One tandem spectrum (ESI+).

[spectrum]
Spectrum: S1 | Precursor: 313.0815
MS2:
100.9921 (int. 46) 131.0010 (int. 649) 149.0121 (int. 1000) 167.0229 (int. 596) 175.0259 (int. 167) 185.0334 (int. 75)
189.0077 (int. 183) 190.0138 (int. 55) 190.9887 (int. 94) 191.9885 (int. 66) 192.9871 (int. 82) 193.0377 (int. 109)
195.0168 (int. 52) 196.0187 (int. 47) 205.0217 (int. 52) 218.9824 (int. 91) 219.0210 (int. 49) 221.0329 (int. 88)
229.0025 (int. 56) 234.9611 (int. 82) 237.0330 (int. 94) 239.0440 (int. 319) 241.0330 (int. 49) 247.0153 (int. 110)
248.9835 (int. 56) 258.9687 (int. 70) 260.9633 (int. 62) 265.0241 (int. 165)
Reads as metal adduct ion. It comes off at 13 s.

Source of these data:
Source given for the study: food metagenome
Acquired on: maXis
Sample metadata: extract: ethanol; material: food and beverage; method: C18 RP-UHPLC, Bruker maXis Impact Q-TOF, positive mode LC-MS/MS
Dataset: Global Foodomics dataset 3500
